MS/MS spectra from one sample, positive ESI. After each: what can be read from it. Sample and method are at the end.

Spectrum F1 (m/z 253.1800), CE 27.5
strong (>30%): 55.0551 [C4H7+] 81.0706 [C6H9+] 83.0862 [C6H11+] 98.9847 109.0652 [C7H9O+] 111.0808 [C7H11O+] 137.0599 [C8H9O2+]
medium (5-30%): 67.0551 [C5H7+] 79.0550 [C6H7+] 91.0547 [C7H7+] 93.0704 [C7H9+] 203.1435 [C14H19O+] 221.1538 [C14H21O2+] 253.1800 [C15H25O3+ (precursor)]
What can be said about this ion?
Likely formula C15H24O3 ([M+H]+, ion C15H25O3+). Confidence 0.84.

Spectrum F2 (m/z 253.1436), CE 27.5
strong (>30%): 79.0550 [C6H7+] 81.0706 [C6H9+] 93.0705 [C7H9+] 98.9847 105.0703 [C8H9+] 107.0859 [C8H11+] 109.0652 [C7H9O+] 121.0651 [C8H9O+] 147.1169 [C11H15+] 189.1274 [C13H17O+] 199.1120 [C14H15O+] 217.1224 [C14H17O2+] 235.1328 [C14H19O3+] 253.1430 [C14H21O4+ (precursor)]
Identity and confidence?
Composition C14H21O4+; not identified further. Confidence 1.00.

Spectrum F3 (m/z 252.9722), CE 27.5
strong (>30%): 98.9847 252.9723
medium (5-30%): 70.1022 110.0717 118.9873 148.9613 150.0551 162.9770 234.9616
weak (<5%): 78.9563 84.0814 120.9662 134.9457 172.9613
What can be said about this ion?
Reads as inorganic or metal-containing ion. Confidence 0.80.

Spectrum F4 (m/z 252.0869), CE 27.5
strong (>30%): 120.0811 [C8H10N+ phenylalanine immonium] 206.0813 [C11H12NO3+]
medium (5-30%): 103.0547 [C8H7+] 118.0655 [C8H8N+] 146.0602 [C9H8NO+] 188.0707 [C11H10NO2+]
weak (<5%): 87.0084 166.0863
What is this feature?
[M+H]+ of C12H13NO5, probably n-carboxyacetyl-d-phenylalanine, O=C(O)CC(=O)NC(Cc1ccccc1)C(=O)O. Confidence 0.75.
Ranked candidates for C12H13NO5 [M+H]+: n-carboxyacetyl-d-phenylalanine, O=C(O)CC(=O)NC(Cc1ccccc1)C(=O)O 75% | other 25%

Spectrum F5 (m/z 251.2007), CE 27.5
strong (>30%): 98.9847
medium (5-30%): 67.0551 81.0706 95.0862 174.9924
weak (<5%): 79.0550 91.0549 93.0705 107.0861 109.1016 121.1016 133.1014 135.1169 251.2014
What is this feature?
Composition C16H27O2+; not identified further. Much of the strong signal is not assigned to this ion.

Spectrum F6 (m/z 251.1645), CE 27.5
strong (>30%): 98.9847 251.1642 [C15H23O3+ (precursor)]
medium (5-30%): 67.0550 [C5H7+] 81.0705 [C6H9+] 93.0705 [C7H9+] 95.0497 [C6H7O+] 105.0703 [C8H9+] 107.0860 [C8H11+] 109.1016 [C8H13+] 121.1016 [C9H13+] 137.0963 [C9H13O+] 145.1014 [C11H13+] 149.0964 [C10H13O+] 233.1535 [C15H21O2+]
Best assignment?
Composition C15H23O3+; not identified further. Confidence 1.00.

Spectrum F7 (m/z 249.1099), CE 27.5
strong (>30%): 249.1100 [C12H18NaO4+ (precursor)]
weak (<5%): 67.0550 [C5H7+] 79.0549 [C6H7+] 91.0549 [C7H7+] 93.0705 [C7H9+] 95.0497 [C6H7O+] 105.0704 [C8H9+] 107.0861 [C8H11+] 119.0859 [C9H11+] 121.1016 [C9H13+] 123.0443 [C7H7O2+] 133.1014 [C10H13+] 207.1377 231.1389
What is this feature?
Ion formula probably C12H18NaO4+. Confidence 0.59.

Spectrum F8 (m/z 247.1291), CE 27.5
strong (>30%): 72.0816 [C4H10N+ valine immonium] 84.0451 [C4H6NO+] 118.0866 [C5H12NO2+ from *NC(C(=O)O)C(C)C]
medium (5-30%): 55.0551 [C4H7+] 130.0501 [C5H8NO3+ from *C(=O)CCC(N)C(=O)O] 156.1022 [C8H14NO2+] 184.0970 [C9H14NO3+] 230.1024 [C10H16NO5+] 247.1290 [C10H19N2O5+ (precursor)]
weak (<5%): 56.0504 101.0601
Best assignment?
[M+H]+ of C10H18N2O5, probably gamma-glutamylvaline, CC(C)C(NC(=O)CCC(N)C(=O)O)C(=O)O. Confidence 0.71.
Ranked candidates for C10H18N2O5 [M+H]+: gamma-glutamylvaline, CC(C)C(NC(=O)CCC(N)C(=O)O)C(=O)O 71% | 2-amino-5-[[(1S)-1-carboxybutyl]amino]-5-oxopentanoic acid, CCCC(NC(=O)CCC(N)C(=O)O)C(=O)O 4% | other 25%

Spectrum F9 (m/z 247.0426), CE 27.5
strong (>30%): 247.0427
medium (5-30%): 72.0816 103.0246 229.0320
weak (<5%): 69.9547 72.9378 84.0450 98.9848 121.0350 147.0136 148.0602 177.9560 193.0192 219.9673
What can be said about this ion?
Ion formula probably C7H12NaO8+. This spectrum alone may not be enough to confirm it.

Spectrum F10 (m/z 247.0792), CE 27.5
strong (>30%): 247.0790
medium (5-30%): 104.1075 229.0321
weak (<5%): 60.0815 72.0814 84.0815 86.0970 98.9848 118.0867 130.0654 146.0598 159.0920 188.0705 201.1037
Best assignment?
Small ions: 84.0815 C5H10N+, 72.0814 C4H10N+, 60.0815 C3H10N+.

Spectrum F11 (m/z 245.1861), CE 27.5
strong (>30%): 86.0971 [C5H12N+]
medium (5-30%): 245.1862 [C12H25N2O3+ (precursor)]
weak (<5%): 132.1021
Identity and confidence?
[M+H]+ of C12H24N2O3; a weak lead is H-Leu-Ile-OH, CCC(C)C(NC(=O)C(N)CC(C)C)C(=O)O or something close to it. Confidence 0.57.

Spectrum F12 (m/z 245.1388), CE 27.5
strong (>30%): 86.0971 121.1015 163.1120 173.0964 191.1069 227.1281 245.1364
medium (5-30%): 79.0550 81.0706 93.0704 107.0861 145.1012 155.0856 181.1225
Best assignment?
Precursor loses H2O to 227.1281, 3 H2O to 191.1069, CH2O2 + H2O to 181.1225. Small ions: 121.1015 C9H13+, 107.0861 C8H11+, 93.0704 C7H9+, 86.0971 C5H12N+, 81.0706 C6H9+. Possible markers: 86.0971 (leucine or isoleucine immonium).

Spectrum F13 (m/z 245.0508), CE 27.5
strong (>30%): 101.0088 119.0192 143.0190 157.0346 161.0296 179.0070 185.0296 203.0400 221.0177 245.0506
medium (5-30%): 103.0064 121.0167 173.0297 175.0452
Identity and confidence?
Precursor loses C2H2O to 203.0400, C2H4O2 to 185.0296.

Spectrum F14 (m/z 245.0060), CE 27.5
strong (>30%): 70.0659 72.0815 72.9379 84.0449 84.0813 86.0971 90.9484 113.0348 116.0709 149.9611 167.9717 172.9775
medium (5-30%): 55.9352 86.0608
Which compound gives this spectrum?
Small ions: 113.0348 C4H5N2O2+, 84.0449 C4H6NO+. Possible markers: 84.0449 (glutamate or glutamine fragment).

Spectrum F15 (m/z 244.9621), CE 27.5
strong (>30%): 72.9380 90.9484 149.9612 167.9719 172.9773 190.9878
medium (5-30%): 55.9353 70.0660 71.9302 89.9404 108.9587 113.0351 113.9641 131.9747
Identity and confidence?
Reads as inorganic or metal-containing ion. Confidence 0.65.

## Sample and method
Source given for the study: Begonia cucullata
Acquired on: Q Exactive
Study: Reference metabolome of Begonia cucullata, several tissues, redundant spectra removed
